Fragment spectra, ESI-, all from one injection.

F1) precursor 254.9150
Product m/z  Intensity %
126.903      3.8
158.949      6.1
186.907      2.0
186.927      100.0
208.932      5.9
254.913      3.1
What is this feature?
Likely inorganic or metal-containing ion. Estimated probability 0.80. The spectrum may be mixed. Retention 389 s. CE 25.

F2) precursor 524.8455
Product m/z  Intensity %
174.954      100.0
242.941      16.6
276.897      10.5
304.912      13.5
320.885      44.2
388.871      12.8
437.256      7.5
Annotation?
Likely inorganic or metal-containing ion. Estimated probability 0.80. Retention 393 s. CE 25.

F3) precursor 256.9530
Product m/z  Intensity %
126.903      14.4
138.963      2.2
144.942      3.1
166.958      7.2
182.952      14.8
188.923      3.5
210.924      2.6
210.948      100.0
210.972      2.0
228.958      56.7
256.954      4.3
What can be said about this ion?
Likely inorganic or metal-containing ion. Estimated probability 0.80. Retention 391 s. CE 25.

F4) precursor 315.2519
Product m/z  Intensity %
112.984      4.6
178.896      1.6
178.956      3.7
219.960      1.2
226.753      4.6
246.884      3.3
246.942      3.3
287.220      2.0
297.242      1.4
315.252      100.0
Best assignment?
Tentative composition C18H35O4-. Another ion of the same compound would help confirm this. Retention 389 s. CE 25.

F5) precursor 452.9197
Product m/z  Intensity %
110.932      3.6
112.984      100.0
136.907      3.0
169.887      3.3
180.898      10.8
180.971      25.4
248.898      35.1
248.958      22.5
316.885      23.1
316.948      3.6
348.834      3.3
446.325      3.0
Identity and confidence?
Likely inorganic or metal-containing ion. Estimated probability 0.80. Retention 392 s. CE 25.

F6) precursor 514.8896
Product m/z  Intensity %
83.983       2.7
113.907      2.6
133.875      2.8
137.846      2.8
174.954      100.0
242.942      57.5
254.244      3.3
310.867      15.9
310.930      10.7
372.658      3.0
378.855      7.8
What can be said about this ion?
Likely inorganic or metal-containing ion. Estimated probability 0.80. Retention 389 s. CE 25.

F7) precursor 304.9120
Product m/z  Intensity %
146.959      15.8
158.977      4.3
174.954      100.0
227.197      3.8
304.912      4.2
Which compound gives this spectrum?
Likely inorganic or metal-containing ion. This scan alone may not settle the call. Estimated probability 0.78. Retention 391 s. CE 25.

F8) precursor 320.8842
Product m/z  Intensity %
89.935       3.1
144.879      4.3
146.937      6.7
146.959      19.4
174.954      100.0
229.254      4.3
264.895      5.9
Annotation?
Likely inorganic or metal-containing ion. Estimated probability 0.80. Retention 392 s. CE 25.

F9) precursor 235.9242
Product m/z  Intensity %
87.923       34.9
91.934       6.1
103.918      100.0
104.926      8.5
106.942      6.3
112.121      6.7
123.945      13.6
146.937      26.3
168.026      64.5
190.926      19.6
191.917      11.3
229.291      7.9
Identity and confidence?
Likely inorganic or metal-containing ion. Estimated probability 0.80. Retention 392 s. CE 25.

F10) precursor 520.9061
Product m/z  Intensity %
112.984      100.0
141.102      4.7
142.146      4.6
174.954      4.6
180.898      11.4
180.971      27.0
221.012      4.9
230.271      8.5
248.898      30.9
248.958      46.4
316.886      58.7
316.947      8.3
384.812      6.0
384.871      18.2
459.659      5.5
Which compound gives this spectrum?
Likely inorganic or metal-containing ion. Estimated probability 0.80. Retention 391 s. CE 25.

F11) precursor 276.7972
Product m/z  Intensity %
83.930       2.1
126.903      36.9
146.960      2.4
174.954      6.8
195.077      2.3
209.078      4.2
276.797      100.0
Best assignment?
Likely inorganic or metal-containing ion. This scan alone may not settle the call. Estimated probability 0.78. Retention 390 s. CE 25.

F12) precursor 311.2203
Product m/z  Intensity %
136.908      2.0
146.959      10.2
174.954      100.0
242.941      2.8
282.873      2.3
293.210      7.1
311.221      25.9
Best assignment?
Tentative composition C18H31O4-. Much of the strong signal is not assigned to this ion. The spectrum may be mixed. Retention 391 s. CE 25.

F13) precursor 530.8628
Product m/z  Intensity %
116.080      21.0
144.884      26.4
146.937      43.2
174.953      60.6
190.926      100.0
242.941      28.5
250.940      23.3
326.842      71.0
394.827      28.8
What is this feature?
Likely inorganic or metal-containing ion. Estimated probability 0.80. Retention 390 s. CE 25.

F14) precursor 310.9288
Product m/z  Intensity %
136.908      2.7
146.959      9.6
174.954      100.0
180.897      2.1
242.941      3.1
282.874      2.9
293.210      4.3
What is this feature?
Likely inorganic or metal-containing ion. Estimated probability 0.80. Retention 392 s. CE 25.

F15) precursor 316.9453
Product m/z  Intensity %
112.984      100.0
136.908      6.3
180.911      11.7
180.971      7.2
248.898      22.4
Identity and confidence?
Likely inorganic or metal-containing ion. Estimated probability 0.80. The spectrum may be mixed. Retention 390 s. CE 25.

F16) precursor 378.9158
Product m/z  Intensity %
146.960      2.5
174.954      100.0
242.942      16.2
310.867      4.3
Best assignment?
Likely inorganic or metal-containing ion. Estimated probability 0.80. Retention 389 s. CE 25.

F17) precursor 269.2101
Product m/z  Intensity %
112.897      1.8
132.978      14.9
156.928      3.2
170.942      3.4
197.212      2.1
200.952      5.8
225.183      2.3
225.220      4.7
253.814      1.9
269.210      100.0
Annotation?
Tentative composition C16H29O3-. This scan alone may not settle the call. Retention 391 s. CE 25.

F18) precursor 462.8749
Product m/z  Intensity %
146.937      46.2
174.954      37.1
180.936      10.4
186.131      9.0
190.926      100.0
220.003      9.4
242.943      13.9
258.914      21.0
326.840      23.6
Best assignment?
Likely inorganic or metal-containing ion. Estimated probability 0.80. Retention 391 s. CE 25.

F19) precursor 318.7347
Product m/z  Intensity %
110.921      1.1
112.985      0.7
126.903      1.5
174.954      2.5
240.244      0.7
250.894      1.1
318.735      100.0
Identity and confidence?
Likely inorganic or metal-containing ion. This scan alone may not settle the call. Estimated probability 0.78. Retention 391 s. CE 25.

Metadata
Species: Mus musculus
Acquired on: Thermo Q Exactive Plus Orbitrap
Study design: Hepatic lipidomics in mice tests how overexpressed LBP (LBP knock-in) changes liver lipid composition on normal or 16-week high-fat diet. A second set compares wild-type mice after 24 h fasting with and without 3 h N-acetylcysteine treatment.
Genotype: LBP overexpression knock-in (LBP KI/KI)
Method: negative mode, reversed phase C18
Material: liver
Time: 16 weeks
Treatment: normal diet
Data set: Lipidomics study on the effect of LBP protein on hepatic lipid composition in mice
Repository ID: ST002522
